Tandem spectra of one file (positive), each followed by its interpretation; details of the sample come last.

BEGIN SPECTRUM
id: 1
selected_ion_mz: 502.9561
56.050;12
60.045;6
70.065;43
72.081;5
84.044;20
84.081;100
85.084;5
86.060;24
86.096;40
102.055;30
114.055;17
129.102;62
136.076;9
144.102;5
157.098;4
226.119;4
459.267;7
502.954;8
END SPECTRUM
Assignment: Low-mass fragments fit 144.102 C7H14NO2+, 136.076 C8H10NO+, 129.102 C6H13N2O+, 114.055 C5H8NO2+, 102.055 C4H8NO2+, 86.096 C5H12N+, 86.060 C4H8NO+, 84.081 C5H10N+, 84.044 C4H6NO+, 72.081 C4H10N+, 70.065 C4H8N+, 60.045 C2H6NO+, 56.050 C3H6N+. Possible markers: 86.096 (leucine or isoleucine immonium), 84.081 (lysine or pipecolate immonium), 84.044 (glutamate or glutamine fragment). Observed at 219 s.

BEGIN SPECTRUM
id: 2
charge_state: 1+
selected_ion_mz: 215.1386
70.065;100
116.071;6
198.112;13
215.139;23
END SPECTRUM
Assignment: [M+H]+ of C10H18N2O3; probably H-Pro-Val-OH, CC(C)C(NC(=O)C1CCCN1)C(=O)O or a near isomer. Class: Carboxylic acids and derivatives. Estimated probability 0.76. Observed at 66 s.
Peak formulas, by exact mass: 70.065 C4H8N+ (C6H11NO3 lost); 116.071 C5H10NO2+ (C5H9NO lost); 198.112 C10H16NO3+ (NH3 lost); 215.139 precursor
Ranked candidates for C10H18N2O3 [M+H]+: H-Pro-Val-OH, CC(C)C(NC(=O)C1CCCN1)C(=O)O: 76%; something else: 24%

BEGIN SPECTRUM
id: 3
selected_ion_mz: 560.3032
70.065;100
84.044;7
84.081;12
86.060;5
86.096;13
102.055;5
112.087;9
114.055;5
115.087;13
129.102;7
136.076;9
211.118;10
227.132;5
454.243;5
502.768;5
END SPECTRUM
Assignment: C23H42N7O9+; most likely C23H41N7O9 as [M+H]+. No structure assigned. A better scan would help confirm this. Estimated probability 0.89. Observed at 211 s.
Peak formulas, by exact mass: 70.065 C4H8N+; 84.044 C4H6NO+; 84.081 C5H10N+; 86.060 C4H8NO+; 86.096 C5H12N+; 102.055 C4H8NO2+; 112.087 C5H10N3+; 114.055 C5H8NO2+; 115.087 C5H11N2O+; 129.102 C6H13N2O+; 136.076 C8H10NO+; 211.118 C9H15N4O2+

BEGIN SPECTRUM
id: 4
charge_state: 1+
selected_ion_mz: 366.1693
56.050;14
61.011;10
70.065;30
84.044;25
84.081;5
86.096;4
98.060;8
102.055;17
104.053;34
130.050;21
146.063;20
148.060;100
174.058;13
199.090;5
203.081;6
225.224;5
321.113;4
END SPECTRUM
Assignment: Formula candidates: C14H28N3O6S+ (88% of fragment height). Low-mass fragments fit 148.060 C5H10NO4+, 130.050 C5H8NO3+, 102.055 C4H8NO2+, 98.060 C5H8NO+, 84.044 C4H6NO+, 70.065 C4H8N+, 56.050 C3H6N+. Possible markers: 84.044 (glutamate or glutamine fragment), 70.065 (proline immonium). Observed at 195 s.

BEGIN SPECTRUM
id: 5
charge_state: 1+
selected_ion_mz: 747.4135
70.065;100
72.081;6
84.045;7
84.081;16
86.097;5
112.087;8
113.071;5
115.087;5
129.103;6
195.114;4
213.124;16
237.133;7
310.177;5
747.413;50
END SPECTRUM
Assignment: Low-mass fragments fit 129.103 C6H13N2O+, 115.087 C5H11N2O+, 86.097 C5H12N+, 84.081 C5H10N+, 84.045 C4H6NO+, 72.081 C4H10N+, 70.065 C4H8N+. Possible markers: 84.081 (lysine or pipecolate immonium), 70.065 (proline immonium). Observed at 215 s.

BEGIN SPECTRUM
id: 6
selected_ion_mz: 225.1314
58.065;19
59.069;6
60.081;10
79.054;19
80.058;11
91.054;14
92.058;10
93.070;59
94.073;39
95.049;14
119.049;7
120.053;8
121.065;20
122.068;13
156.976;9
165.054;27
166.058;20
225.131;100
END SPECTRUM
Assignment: Composition C12H18NO3+; not identified further. What was isolated is the M+1 isotope of that ion. Estimated probability 0.98. Observed at 88 s.

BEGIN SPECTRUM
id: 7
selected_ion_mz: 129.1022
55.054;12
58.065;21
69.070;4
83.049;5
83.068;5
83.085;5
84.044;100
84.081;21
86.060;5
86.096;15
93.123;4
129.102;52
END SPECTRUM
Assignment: C6H13N2O+; most likely C6H12N2O as [M+H]+. No structure assigned. Estimated probability 0.70. Observed at 146 s.
Peak formulas, by exact mass: 55.054 C4H7+ (C2H6N2O lost); 58.065 C3H8N+ (C3H5NO lost); 69.070 C5H9+ (CH4N2O lost); 83.049 C5H7O+ (CH6N2 lost); 84.044 C4H6NO+ (C2H7N lost); 84.081 C5H10N+ (CH3NO lost); 86.060 C4H8NO+ (C2H5N lost); 86.096 C5H12N+ (HNCO lost); 129.102 precursor

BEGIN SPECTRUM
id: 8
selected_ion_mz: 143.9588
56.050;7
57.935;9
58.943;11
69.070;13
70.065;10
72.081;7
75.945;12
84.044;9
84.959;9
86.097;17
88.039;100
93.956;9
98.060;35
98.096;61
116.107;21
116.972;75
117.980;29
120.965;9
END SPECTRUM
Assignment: Likely inorganic or metal-containing ion. A better scan would help confirm this. Estimated probability 0.78. Observed at 63 s.

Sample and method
Source: Mus musculus
Acquired on: Q Exactive
Study design: Mice with a knockout of the bile acid conjugating enzyme BAAT (Baat) were compared with heterozygous and wild type littermates. Tissues, serum and longitudinal feces were profiled by untargeted LC-MS/MS to study bile acid conjugation and metabolome changes, including an antibiotic experiment.
Preparation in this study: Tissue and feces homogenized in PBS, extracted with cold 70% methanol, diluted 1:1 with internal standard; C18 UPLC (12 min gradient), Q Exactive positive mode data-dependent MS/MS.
Sample metadata: material: kidney; extract: 70% methanol; genotype: Baat knockout
Data set: BAAT knockout mouse metabolome
MassIVE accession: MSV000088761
